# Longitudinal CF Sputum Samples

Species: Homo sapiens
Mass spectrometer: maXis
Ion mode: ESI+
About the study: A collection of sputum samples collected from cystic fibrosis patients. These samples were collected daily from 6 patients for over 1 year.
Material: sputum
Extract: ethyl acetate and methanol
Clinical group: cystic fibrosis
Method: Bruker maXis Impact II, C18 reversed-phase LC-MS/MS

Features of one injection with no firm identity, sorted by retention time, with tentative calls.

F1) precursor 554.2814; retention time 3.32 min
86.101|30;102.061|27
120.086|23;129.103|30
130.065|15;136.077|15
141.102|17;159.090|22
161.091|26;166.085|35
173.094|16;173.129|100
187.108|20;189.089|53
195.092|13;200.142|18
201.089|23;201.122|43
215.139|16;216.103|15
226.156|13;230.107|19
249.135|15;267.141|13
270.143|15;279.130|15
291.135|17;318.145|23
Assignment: Best ion formula, uncertain: C25H40N5O9+. A better scan would help confirm this. (p = 0.75).
Chance of each structure for C25H39N5O9 [M+H]+: 4% CC(C)CC(NC(=O)C(NC(=O)C(Cc1ccc(O)cc1)NC(=O)C(N)CO)C(C)O)C(=O)NC(C)C(=O)O; 4% CC(C)C(NC(=O)C(NC(=O)C(N)CO)C(C)O)C(=O)NC(C(=O)NC(Cc1ccccc1)C(=O)O)C(C)O (in silico); 3% CC(C)CC(NC(=O)C(CO)NC(=O)C(N)Cc1ccccc1)C(=O)NC(CO)C(=O)NC(C(=O)O)C(C)O; 89% none of these

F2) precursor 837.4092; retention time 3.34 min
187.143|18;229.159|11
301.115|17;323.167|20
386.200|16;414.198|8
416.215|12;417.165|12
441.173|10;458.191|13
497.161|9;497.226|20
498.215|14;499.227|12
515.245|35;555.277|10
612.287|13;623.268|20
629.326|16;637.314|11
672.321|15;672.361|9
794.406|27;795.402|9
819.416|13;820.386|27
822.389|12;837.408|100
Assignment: Losses from the precursor: NH3 to 820.386, C2H2O to 795.402, HNCO to 794.406.

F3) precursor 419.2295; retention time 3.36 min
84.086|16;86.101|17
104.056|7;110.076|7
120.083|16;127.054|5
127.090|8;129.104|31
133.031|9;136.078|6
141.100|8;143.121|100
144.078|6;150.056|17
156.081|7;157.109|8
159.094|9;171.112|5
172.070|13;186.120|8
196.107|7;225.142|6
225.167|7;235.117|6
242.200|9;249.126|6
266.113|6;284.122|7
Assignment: Fragments with one fitting formula: 172.070 C6H10N3O3+, 156.081 C11H10N+, 127.054 C10H7+.

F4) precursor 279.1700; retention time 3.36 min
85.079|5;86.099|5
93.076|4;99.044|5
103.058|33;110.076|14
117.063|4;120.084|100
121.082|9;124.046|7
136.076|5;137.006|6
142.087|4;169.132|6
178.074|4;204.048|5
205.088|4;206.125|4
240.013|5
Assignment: Composition C15H23N2O3+; not identified further. A better scan would help confirm this. Much of the strong signal is not assigned to this ion.

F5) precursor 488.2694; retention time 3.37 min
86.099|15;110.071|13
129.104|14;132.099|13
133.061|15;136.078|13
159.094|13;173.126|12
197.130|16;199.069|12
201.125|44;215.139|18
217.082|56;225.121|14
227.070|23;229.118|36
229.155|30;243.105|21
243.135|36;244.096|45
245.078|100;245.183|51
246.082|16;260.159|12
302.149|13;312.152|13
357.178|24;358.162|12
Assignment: Likely formula C21H37N5O8 ([M+H]+, ion C21H38N5O8+). (p = 0.87)

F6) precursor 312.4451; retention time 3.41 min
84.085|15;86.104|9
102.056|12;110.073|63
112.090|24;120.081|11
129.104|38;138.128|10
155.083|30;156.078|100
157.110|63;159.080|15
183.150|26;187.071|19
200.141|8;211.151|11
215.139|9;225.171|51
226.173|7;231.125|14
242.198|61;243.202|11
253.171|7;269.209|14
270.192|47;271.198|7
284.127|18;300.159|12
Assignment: Fragments with one fitting formula: 102.056 C4H8NO2+.

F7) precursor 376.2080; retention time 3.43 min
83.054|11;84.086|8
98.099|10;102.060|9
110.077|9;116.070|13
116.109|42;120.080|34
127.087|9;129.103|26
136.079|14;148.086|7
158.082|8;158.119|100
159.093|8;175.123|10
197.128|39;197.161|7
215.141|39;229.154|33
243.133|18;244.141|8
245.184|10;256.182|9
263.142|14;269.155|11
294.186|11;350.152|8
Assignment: Fragments with one fitting formula: 127.087 C6H11N2O+, 120.080 C8H10N+, 116.070 C5H10NO2+. Often a marker: 120.080 (phenylalanine immonium); isomers are possible.

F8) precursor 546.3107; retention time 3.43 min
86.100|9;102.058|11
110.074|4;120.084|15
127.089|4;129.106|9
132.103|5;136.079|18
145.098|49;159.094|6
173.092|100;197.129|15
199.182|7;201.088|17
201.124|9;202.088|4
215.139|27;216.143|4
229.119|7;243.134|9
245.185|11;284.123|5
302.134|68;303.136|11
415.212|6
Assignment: Best ion formula, uncertain: C24H44N5O9+. (p = 0.65)

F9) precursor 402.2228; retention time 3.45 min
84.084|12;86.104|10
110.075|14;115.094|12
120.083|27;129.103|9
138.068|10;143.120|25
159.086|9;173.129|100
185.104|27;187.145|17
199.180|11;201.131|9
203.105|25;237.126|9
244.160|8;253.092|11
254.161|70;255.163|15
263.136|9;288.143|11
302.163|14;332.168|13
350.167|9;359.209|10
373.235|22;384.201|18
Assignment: Best ion formula, uncertain: C18H32N3O7+. A better scan would help confirm this. (p = 0.80)

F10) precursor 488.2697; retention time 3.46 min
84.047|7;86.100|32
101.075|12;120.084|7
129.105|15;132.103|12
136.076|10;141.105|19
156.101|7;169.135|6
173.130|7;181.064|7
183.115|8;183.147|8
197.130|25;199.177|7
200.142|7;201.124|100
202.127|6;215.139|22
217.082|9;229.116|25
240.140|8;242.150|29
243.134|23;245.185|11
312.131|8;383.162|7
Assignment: Likely formula C21H37N5O8 ([M+H]+, ion C21H38N5O8+). (p = 0.89)

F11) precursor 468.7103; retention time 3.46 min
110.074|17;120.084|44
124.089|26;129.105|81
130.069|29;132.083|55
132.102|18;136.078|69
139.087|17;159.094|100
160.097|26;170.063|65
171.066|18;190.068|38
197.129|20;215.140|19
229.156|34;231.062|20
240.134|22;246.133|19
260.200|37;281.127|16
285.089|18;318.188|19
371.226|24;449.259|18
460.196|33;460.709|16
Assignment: Fragments with one fitting formula: 139.087 C7H11N2O+, 132.102 C6H14NO2+.

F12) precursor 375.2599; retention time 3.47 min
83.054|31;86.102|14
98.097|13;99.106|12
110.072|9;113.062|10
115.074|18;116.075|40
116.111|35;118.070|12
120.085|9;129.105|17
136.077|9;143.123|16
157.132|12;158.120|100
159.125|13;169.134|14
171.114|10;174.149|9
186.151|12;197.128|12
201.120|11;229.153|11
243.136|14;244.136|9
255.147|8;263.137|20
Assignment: Fragments with one fitting formula: 174.149 C9H20NO2+, 98.097 C6H12N+.

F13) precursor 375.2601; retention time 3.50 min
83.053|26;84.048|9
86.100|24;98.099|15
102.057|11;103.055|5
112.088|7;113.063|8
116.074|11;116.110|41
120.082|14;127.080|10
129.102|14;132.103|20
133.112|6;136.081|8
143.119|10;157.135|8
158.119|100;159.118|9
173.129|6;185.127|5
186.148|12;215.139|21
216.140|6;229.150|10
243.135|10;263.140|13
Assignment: Fragments with one fitting formula: 129.102 C6H13N2O+, 120.082 C8H10N+.

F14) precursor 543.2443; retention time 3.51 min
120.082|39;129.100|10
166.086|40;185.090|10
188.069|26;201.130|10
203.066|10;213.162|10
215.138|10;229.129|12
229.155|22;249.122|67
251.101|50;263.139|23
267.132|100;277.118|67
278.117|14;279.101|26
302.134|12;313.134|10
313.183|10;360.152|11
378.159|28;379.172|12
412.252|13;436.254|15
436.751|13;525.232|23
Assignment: Losses from the precursor: H2O to 525.232. Best ion formula, uncertain: C27H35N4O8+. (p = 0.83).
Chance of each structure for C27H34N4O8 [M+H]+: 5% CC(O)C(NC(=O)C(CCC(=O)O)NC(=O)C(N)Cc1ccccc1)C(=O)NC(Cc1ccccc1)C(=O)O (in silico); 3% CC(O)C(NC(=O)C(Cc1ccccc1)NC(=O)C(N)CCC(=O)O)C(=O)NC(Cc1ccccc1)C(=O)O (in silico); 3% NC(CCC(=O)NC(Cc1ccccc1)C(=O)NC(CCO)C(=O)NC(Cc1ccccc1)C(=O)O)C(=O)O (in silico); 89% none of these

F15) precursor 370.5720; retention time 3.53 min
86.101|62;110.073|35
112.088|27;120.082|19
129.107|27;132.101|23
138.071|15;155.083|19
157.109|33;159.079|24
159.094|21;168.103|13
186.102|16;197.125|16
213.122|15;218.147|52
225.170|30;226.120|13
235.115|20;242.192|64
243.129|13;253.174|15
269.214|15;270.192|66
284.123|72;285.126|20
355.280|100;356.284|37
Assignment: Fragments with one fitting formula: 120.082 C8H10N+. Often a marker: 120.082 (phenylalanine immonium); isomers are possible.
